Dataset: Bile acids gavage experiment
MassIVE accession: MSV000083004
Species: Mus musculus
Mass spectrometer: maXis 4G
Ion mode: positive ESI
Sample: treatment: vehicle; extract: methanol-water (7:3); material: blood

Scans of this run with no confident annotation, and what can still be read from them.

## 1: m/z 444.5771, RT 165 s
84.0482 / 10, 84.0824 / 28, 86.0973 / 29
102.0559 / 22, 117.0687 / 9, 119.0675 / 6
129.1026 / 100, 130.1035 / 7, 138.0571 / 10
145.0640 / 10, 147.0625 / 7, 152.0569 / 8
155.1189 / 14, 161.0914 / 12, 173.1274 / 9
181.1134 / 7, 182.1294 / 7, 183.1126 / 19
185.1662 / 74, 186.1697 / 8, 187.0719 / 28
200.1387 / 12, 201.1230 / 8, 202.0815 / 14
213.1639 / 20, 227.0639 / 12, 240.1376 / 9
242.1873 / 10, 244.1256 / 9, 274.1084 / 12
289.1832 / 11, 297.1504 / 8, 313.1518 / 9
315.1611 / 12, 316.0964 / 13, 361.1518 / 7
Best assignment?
Fragments with one fitting formula: 161.0914 C6H13N2O3+, 155.1189 C8H15N2O+, 102.0559 C4H8NO2+, 86.0973 C5H12N+.

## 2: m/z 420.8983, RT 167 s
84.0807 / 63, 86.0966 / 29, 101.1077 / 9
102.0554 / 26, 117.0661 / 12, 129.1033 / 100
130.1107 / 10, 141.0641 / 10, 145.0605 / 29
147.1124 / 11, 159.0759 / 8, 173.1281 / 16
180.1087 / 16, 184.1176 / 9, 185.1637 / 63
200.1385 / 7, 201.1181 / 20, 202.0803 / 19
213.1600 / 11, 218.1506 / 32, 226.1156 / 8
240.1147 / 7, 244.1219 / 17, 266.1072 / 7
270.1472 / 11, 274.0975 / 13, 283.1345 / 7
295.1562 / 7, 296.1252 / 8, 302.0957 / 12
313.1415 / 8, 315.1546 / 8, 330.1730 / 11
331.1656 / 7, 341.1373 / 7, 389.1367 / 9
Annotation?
Fragments with one fitting formula: 147.1124 C6H15N2O2+, 145.0605 C5H9N2O3+, 129.1033 C6H13N2O+, 102.0554 C4H8NO2+, 101.1077 C5H13N2+, 86.0966 C5H12N+, 84.0807 C5H10N+.

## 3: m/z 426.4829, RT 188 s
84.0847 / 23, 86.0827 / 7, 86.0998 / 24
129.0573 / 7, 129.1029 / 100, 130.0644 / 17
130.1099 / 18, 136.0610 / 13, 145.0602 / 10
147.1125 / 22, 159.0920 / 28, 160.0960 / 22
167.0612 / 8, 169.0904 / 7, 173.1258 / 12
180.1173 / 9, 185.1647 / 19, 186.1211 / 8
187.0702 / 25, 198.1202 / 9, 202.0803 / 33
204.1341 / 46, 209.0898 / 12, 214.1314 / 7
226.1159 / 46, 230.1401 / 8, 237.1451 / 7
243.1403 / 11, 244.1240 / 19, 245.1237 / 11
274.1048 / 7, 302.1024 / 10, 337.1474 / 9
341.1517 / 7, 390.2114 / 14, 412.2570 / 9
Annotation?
Fragments with one fitting formula: 147.1125 C6H15N2O2+, 145.0602 C5H9N2O3+.

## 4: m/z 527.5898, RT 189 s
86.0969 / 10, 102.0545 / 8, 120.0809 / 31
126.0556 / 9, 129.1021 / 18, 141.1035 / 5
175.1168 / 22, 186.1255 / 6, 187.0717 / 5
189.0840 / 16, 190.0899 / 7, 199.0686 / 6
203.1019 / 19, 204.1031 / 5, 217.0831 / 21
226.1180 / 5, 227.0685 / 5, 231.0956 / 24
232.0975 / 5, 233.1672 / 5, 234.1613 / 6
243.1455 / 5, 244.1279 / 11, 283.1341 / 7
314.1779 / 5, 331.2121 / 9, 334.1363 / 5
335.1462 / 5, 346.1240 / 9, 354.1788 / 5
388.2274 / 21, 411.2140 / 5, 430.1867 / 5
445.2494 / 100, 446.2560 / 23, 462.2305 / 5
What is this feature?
Fragments with one fitting formula: 120.0809 C8H10N+, 102.0545 C4H8NO2+, 86.0969 C5H12N+.

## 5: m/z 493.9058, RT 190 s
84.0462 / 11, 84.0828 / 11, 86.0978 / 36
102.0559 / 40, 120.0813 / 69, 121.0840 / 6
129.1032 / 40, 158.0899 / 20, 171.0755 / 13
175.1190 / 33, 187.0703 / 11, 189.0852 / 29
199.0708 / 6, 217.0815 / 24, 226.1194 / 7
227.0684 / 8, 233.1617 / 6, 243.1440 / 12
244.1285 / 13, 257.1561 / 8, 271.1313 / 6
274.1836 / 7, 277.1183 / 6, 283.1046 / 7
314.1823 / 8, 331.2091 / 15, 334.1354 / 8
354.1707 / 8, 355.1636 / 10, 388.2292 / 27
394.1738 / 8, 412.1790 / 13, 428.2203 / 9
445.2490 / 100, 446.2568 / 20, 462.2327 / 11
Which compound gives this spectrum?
Fragments with one fitting formula: 129.1032 C6H13N2O+, 120.0813 C8H10N+, 102.0559 C4H8NO2+, 86.0978 C5H12N+.

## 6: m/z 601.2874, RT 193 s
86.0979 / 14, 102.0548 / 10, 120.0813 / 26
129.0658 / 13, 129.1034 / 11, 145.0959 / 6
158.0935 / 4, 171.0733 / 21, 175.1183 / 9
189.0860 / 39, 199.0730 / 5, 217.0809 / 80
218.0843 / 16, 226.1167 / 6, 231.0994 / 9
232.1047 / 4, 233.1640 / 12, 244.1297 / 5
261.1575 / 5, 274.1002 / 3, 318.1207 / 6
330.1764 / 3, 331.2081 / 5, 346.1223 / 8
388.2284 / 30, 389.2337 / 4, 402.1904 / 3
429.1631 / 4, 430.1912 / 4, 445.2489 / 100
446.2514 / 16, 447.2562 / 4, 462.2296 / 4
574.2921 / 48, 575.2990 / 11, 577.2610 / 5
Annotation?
Fragments with one fitting formula: 129.1034 C6H13N2O+, 120.0813 C8H10N+, 102.0548 C4H8NO2+.

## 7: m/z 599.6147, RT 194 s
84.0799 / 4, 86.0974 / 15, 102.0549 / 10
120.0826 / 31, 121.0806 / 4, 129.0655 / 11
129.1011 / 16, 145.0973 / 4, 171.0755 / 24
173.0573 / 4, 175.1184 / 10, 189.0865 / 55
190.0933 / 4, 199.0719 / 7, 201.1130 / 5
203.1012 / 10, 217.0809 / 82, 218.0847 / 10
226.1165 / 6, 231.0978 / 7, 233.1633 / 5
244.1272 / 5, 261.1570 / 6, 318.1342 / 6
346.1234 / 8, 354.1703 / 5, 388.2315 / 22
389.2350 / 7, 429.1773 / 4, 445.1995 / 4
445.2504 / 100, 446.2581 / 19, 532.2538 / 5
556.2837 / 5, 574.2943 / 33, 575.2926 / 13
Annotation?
Fragments with one fitting formula: 102.0549 C4H8NO2+, 86.0974 C5H12N+.

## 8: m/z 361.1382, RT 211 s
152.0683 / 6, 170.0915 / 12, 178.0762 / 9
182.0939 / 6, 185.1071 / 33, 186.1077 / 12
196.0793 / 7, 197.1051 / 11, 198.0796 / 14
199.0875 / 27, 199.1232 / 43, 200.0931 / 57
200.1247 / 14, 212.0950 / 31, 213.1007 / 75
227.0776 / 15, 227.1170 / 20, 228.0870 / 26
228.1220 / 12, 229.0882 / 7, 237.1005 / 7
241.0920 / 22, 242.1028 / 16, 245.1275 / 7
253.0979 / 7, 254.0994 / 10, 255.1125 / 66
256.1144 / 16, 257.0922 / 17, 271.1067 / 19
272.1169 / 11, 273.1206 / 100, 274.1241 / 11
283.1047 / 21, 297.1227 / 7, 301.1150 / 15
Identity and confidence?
Ion formula probably C18H21N2O6+.
Assigned peaks: 297.1227 = C17H17N2O3+ loss of CH2O2 + H2O; 283.1047 = C13H17NO6+•; 272.1169 = C15H16N2O3+•; 271.1067 = C15H15N2O3+ loss of C3H6O3; 257.0922 = C14H13N2O3+; 255.1125 = C15H15N2O2+; 253.0979 = C15H13N2O2+; 245.1275 = C14H17N2O2+; 242.1028 = C11H16NO5+; 228.0870 = C10H14NO5+; 227.1170 = C14H15N2O+; 227.0776 = C10H13NO5+•; 213.1007 = C10H15NO4+•; 212.0950 = C13H12N2O+•; 200.0931 = C9H14NO4+; 199.1232 = C13H15N2+; 199.0875 = C12H11N2O+; 198.0796 = C12H10N2O+•; 197.1051 = C10H15NO3+•; 185.1071 = C12H13N2+
